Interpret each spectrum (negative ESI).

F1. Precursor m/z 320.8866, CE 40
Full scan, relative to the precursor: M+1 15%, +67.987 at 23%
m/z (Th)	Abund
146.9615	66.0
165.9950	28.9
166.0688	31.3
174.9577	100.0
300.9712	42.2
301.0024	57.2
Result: Likely inorganic or metal-containing ion. Confidence 0.80. Retention 3.1 min.

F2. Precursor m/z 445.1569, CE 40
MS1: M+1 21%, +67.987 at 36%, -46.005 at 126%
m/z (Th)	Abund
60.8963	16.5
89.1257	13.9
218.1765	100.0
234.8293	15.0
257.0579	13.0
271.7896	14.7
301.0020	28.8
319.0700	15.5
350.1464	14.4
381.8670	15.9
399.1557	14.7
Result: Ion formula probably C16H29O14-. A better scan would help confirm this. Some main peaks are unassigned, so the spectrum may be mixed. Retention 3.1 min.

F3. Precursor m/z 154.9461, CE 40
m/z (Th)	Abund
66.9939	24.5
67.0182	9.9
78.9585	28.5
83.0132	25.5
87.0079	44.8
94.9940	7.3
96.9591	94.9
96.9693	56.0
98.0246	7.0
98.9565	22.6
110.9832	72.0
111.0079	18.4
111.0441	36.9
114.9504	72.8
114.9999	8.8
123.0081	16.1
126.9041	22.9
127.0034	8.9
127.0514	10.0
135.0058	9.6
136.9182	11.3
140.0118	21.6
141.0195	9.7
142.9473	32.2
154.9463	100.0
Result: Unassigned. The spectrum may be mixed. Retention 3.1 min.

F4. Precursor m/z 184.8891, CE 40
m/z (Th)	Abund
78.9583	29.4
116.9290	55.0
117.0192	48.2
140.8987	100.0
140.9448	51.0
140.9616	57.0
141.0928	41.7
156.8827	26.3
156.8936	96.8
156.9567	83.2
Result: Likely inorganic or metal-containing ion. Confidence 0.80. The spectrum may be mixed. Retention 3.1 min.

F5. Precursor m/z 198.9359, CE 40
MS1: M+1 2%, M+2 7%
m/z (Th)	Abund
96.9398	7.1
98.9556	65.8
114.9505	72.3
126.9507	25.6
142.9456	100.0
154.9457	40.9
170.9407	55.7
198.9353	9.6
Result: Likely inorganic or metal-containing ion. Confidence 0.80. Retention 3.2 min.

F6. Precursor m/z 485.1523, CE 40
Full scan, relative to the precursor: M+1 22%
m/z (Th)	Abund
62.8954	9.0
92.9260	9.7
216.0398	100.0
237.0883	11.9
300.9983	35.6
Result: Ranked ion formulas (unconfirmed): C26H24F3N2O2S- (76% of fragment height). If right, neutral C26H25F3N2O2S, [M-H]-. Retention 3.1 min.

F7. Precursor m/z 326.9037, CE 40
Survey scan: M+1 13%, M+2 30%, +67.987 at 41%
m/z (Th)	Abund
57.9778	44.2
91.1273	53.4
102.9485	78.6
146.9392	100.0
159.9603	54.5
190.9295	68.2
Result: Likely inorganic or metal-containing ion. A better scan would help confirm this. Confidence 0.78. Retention 3.1 min.

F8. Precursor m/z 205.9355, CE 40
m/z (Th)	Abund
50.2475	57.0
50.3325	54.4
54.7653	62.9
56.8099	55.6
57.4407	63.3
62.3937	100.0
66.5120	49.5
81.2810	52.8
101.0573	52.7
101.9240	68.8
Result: Likely inorganic or metal-containing ion. A better scan would help confirm this. Confidence 0.78. The spectrum may be mixed. Retention 3.1 min.

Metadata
Source: Triticum aestivum
Mass spectrometer: Thermo Q Exactive HF-X Orbitrap
Study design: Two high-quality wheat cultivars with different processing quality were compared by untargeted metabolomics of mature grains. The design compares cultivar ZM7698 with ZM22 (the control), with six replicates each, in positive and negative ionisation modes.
Sample metadata: strain: Zhoumai 22; method: negative polarity, C18; extract: 80% methanol; material: grain; cultivar: ZM22
Project: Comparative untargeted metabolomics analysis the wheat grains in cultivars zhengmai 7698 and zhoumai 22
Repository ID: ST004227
